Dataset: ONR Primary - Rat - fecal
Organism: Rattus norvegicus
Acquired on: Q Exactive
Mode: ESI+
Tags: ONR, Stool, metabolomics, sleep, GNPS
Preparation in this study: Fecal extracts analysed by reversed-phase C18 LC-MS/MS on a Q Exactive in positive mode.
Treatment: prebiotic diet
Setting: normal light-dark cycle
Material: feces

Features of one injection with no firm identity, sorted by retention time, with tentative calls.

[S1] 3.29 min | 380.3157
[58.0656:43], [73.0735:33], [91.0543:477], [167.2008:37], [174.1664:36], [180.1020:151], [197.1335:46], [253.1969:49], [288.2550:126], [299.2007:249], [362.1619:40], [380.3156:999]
Best ion formula, uncertain: C23H42NO3+. This scan alone may not settle the call.
Fragment ions: m/z 58.0656 C3H8N+; m/z 91.0543 C7H7+; m/z 180.1020 C10H14NO2+; m/z 197.1335 C15H17+ loss of C8H25NO3; m/z 380.3156 C23H42NO3+ (precursor)

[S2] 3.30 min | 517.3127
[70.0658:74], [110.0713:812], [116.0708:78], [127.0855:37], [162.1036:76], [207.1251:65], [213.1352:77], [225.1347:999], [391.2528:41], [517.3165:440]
Best ion formula, uncertain: C28H46NaO7+. This scan alone may not settle the call.

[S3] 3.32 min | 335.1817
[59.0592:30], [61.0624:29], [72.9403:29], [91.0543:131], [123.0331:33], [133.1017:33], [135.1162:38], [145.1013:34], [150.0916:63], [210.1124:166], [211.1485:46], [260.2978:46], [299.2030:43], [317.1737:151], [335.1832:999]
Best ion formula, uncertain: C17H28NaO5+. This scan alone may not settle the call.

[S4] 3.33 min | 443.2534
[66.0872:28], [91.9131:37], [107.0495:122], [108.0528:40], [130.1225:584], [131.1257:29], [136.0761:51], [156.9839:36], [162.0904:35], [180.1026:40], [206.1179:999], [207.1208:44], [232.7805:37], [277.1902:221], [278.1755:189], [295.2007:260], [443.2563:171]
C25H35N2O5+; most likely C25H34N2O5 as [M+H]+. No structure assigned.
Fragment ions: m/z 107.0495 C7H7O+; m/z 130.1225 C7H16NO+; m/z 136.0761 C8H10NO+; m/z 206.1179 C12H16NO2+; m/z 277.1902 C16H25N2O2+ loss of C9H10O3; m/z 278.1755 C16H24NO3+ loss of C9H11NO2; m/z 295.2007 C16H27N2O3+ loss of C9H8O2; m/z 443.2563 C25H35N2O5+ (precursor)
Candidates for C25H34N2O5 [M+H]+, with the chance of each: O=C(CCc1ccc(O)cc1)NCCCN(CCCCO)C(=O)CCc1ccc(O)cc1 (in silico): 0.18; not listed: 0.82

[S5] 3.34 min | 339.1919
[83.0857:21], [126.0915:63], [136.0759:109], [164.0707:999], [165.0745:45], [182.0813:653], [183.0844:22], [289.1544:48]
Best ion formula, uncertain: C20H28NaO3+. This ion alone may not settle the call. Some main peaks are unassigned, so the spectrum may be mixed.

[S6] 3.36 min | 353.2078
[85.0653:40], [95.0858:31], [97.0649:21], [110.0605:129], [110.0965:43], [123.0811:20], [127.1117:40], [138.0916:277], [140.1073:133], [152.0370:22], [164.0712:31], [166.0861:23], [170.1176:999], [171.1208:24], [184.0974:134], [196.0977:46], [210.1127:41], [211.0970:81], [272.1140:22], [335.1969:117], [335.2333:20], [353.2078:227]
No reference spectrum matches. Ranked ion formulas (unconfirmed): C18H29N2O5+ 0.81. If C18H29N2O5+: main product ions: 335.1969 C18H27N2O4+, 211.0970 C11H15O4+, 210.1127 C11H16NO3+, 196.0977 C10H14NO3+, 184.0974 C9H14NO3+, 170.1176 C9H16NO2+, 140.1073 C8H14NO+, 138.0916 C8H12NO+, 110.0965 C7H12N+, 110.0605 C6H8NO+. Neutral losses: H2O to 335.1969.

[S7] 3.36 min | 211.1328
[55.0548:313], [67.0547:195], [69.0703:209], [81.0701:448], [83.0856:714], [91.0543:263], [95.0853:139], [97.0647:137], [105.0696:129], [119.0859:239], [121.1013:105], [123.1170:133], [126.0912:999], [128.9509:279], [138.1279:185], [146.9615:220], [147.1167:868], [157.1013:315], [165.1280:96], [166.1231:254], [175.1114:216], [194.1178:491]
Ion formula C12H19O3+; adduct and structure open.
Fragment ions: m/z 55.0548 C4H7+ loss of C8H12O3; m/z 67.0547 C5H7+ loss of C7H12O3; m/z 69.0703 C5H9+ loss of C7H10O3; m/z 81.0701 C6H9+ loss of C6H10O3; m/z 83.0856 C6H11+ loss of C6H8O3; m/z 91.0543 C7H7+ loss of C5H12O3; m/z 95.0853 C7H11+ loss of C5H8O3; m/z 97.0647 C6H9O+ loss of C6H10O2; m/z 105.0696 C8H9+ loss of C4H10O3; m/z 119.0859 C9H11+ loss of C3H8O3; m/z 121.1013 C9H13+ loss of C3H6O3; m/z 123.1170 C9H15+ loss of C3H4O3; m/z 147.1167 C11H15+ loss of CH2O2 + H2O; m/z 157.1013 C12H13+ loss of 3 H2O; m/z 165.1280 C11H17O+ loss of CH2O2; m/z 175.1114 C12H15O+ loss of 2 H2O

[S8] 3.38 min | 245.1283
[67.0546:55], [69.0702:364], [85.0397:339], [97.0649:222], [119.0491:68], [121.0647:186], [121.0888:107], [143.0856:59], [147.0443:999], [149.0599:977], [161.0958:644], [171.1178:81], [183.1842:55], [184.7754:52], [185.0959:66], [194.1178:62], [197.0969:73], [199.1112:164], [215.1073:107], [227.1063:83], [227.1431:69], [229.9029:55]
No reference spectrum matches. Ranked ion formulas (unconfirmed): C14H17N2O2+ 0.72. If C14H17N2O2+: peaks explained: 185.0959 C13H13O+, 171.1178 C13H15+, 161.0958 C11H13O+, 149.0599 C9H9O2+, 147.0443 C9H7O2+, 143.0856 C11H11+, 121.0647 C8H9O+, 119.0491 C8H7O+, 97.0649 C6H9O+, 85.0397 C3H5N2O+, 69.0702 C5H9+, 67.0546 C5H7+.

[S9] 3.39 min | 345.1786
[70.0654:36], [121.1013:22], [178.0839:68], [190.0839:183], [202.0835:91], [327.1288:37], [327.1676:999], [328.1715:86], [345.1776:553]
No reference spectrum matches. Ranked ion formulas (unconfirmed): C17H26N2NaO4+ 0.24. Neutral losses: H2O to 327.1676.

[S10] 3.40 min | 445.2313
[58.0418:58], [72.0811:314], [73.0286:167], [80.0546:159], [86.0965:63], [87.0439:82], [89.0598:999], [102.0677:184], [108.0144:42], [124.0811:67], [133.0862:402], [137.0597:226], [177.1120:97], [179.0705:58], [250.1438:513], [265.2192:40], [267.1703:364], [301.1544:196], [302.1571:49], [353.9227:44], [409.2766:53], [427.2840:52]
[M+H]+ of C24H32N2O6; a weak lead is JBIR-94, COc1cc(CCC(=O)NCCCCNC(=O)CCc2ccc(O)c(OC)c2)ccc1O or something close to it.
Fragment ions: m/z 72.0811 C4H10N+; m/z 73.0286 C3H5O2+; m/z 86.0965 C5H12N+; m/z 87.0439 C4H7O2+; m/z 137.0597 C8H9O2+; m/z 179.0705 C10H11O3+; m/z 250.1438 C14H20NO3+ loss of C10H13NO3; m/z 267.1703 C14H23N2O3+ loss of C10H10O3; m/z 301.1544 C17H21N2O3+ loss of C7H12O3
Candidates for C24H32N2O6 [M+H]+, with the chance of each: JBIR-94, COc1cc(CCC(=O)NCCCCNC(=O)CCc2ccc(O)c(OC)c2)ccc1O: 0.41; COc1ccc(CCC(=O)NCCCCNC(=O)CCc2ccc(OC)c(O)c2)cc1O (in silico): 0.03; not listed: 0.56

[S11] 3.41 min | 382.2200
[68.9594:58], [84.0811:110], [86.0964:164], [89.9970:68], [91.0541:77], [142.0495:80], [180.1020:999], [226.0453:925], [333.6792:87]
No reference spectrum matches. Ranked ion formulas (unconfirmed): C18H33NNaO6+ 0.19. Fragments with one fitting formula: 142.0495 C6H8NO3+, 91.0541 C7H7+, 86.0964 C5H12N+, 84.0811 C5H10N+. Possible markers: 86.0964 (leucine or isoleucine immonium).

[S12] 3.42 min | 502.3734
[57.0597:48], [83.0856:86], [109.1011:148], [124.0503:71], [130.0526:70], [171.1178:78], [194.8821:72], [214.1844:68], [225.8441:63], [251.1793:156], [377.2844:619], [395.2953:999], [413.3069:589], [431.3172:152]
C27H52NO7+; most likely C27H48O7 as [M+NH4]+. No structure assigned. Some main peaks are unassigned, so the spectrum may be mixed.

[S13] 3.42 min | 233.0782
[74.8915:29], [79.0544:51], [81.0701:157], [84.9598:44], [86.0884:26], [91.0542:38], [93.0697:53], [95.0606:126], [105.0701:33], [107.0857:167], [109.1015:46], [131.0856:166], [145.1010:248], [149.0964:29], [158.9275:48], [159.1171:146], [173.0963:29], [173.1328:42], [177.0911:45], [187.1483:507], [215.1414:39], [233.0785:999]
C11H14NaO4+; most likely C11H14O4 as [M+Na]+. No structure assigned.
Fragment ions: m/z 79.0544 C6H7+ loss of C5H7NaO4; m/z 81.0701 C6H9+ loss of C5H5NaO4; m/z 91.0542 C7H7+ loss of C4H7NaO4; m/z 93.0697 C7H9+ loss of C4H5NaO4; m/z 105.0701 C8H9+ loss of C3H5NaO4; m/z 107.0857 C8H11+ loss of C3H3NaO4; m/z 109.1015 C8H13+ loss of C3HNaO4; m/z 131.0856 C10H11+ loss of CH3NaO4; m/z 149.0964 C10H13O+ loss of CHNaO3; m/z 233.0785 C11H14NaO4+ (precursor)
Candidates for C11H14O4 [M+Na]+, with the chance of each: COc1ccc(CCC(=O)O)cc1OC: 0.13; not listed: 0.87

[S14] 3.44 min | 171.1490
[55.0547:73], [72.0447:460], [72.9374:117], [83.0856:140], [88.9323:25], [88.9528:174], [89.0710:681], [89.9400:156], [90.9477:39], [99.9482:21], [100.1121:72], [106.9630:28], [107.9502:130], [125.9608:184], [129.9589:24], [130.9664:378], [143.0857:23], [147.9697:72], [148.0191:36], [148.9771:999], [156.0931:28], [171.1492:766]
Best ion formula, uncertain: C9H19N2O+.

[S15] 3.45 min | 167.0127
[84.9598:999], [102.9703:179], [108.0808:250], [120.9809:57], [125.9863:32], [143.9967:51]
Likely inorganic or metal-containing ion.

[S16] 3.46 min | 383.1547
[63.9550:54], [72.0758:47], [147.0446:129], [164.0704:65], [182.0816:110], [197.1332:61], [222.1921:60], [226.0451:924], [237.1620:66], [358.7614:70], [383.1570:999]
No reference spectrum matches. Ranked ion formulas (unconfirmed): C19H28ClN2O2S+ 0.14.

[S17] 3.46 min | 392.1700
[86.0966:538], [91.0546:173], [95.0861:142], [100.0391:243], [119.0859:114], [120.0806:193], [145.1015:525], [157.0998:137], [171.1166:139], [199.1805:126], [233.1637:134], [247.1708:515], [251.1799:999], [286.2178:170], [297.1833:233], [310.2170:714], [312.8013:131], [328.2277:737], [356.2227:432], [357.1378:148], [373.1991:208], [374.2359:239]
Best ion formula, uncertain: C20H26NO7+. This scan alone may not settle the call.

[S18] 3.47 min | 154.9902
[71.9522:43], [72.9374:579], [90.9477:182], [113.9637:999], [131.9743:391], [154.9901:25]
Likely inorganic or metal-containing ion.

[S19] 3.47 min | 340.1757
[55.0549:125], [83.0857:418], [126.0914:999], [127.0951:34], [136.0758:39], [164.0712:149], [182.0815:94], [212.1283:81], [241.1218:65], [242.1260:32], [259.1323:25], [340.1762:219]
Best ion formula, uncertain: C17H26NO6+. This scan alone may not settle the call.
Fragment ions: m/z 55.0549 C4H7+; m/z 83.0857 C6H11+; m/z 126.0914 C7H12NO+; m/z 164.0712 C9H10NO2+ loss of C8H16O4; m/z 182.0815 C9H12NO3+ loss of C8H14O3; m/z 212.1283 C11H18NO3+ loss of C6H8O3; m/z 241.1218 C16H17O2+ loss of CH9NO4; m/z 340.1762 C17H26NO6+ (precursor)

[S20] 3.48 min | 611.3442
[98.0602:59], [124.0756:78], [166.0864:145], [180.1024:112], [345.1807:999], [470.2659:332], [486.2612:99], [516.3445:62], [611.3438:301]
C33H47N4O7+; most likely C33H46N4O7 as [M+H]+. No structure assigned.
Fragment ions: m/z 98.0602 C5H8NO+; m/z 124.0756 C7H10NO+; m/z 166.0864 C9H12NO2+; m/z 180.1024 C10H14NO2+; m/z 345.1807 C19H25N2O4+; m/z 470.2659 C26H36N3O5+ loss of C7H11NO2; m/z 486.2612 C26H36N3O6+ loss of C7H11NO; m/z 611.3438 C33H47N4O7+ (precursor)
Candidates for C33H46N4O7 [M+H]+, with the chance of each: CCC1C(C=C2NC(Cc3[nH]c(CC4NC(=O)C(C(C)O)=C4C)c(C)c3CCC(=O)O)=C(CCC(=O)O)C2C)NC(=O)C1C: 0.09; CCC1C(CC2=NC(Cc3[nH]c(CC4NC(=O)C(CCO)=C4C)c(C)c3CCC(=O)O)C(CCC(=O)O)=C2C)NC(=O)C1C (in silico): 0.07; CCC1=C(C)C(Cc2[nH]c(Cc3[nH]c(CC4NC(=O)C(C)C4CCO)c(C)c3CCC(=O)O)c(CCC(=O)O)c2C)NC1=O (in silico): 0.04; not listed: 0.80

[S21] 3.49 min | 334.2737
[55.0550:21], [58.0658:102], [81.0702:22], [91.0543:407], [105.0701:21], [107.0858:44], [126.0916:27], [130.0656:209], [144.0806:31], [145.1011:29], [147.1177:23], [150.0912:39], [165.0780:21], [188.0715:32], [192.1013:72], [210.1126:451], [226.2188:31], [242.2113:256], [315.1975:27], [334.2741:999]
C21H36NO2+; most likely C21H36NO2 as [M]+. No structure assigned.
Fragment ions: m/z 55.0550 C4H7+; m/z 58.0658 C3H8N+; m/z 81.0702 C6H9+; m/z 91.0543 C7H7+; m/z 105.0701 C8H9+; m/z 107.0858 C8H11+; m/z 126.0916 C7H12NO+; m/z 130.0656 C9H8N+; m/z 144.0806 C10H10N+ loss of C11H26O2; m/z 145.1011 C11H13+ loss of C10H23NO2; m/z 147.1177 C11H15+ loss of C10H21NO2; m/z 150.0912 C9H12NO+ loss of C12H24O; m/z 192.1013 C11H14NO2+ loss of C10H22; m/z 242.2113 C14H28NO2+ loss of C7H8; m/z 334.2741 C21H36NO2+ (precursor)
Candidates for C21H36NO2 [M]+, with the chance of each: C[N+](C)(CCCCCCCCCCCC(=O)O)Cc1ccccc1 (in silico): 0.22; not listed: 0.78

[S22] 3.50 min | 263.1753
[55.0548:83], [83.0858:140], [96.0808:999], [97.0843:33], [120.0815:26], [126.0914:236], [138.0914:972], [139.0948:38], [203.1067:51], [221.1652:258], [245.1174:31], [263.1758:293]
Best ion formula, uncertain: C15H23N2O2+.
Fragment ions: m/z 55.0548 C4H7+; m/z 83.0858 C6H11+ loss of C9H12N2O2; m/z 96.0808 C6H10N+ loss of C9H13NO2; m/z 126.0914 C7H12NO+ loss of C8H11NO; m/z 138.0914 C8H12NO+ loss of C7H11NO; m/z 203.1067 C13H15O2+ loss of C2H8N2; m/z 221.1652 C13H21N2O+ loss of C2H2O; m/z 263.1758 C15H23N2O2+ (precursor)
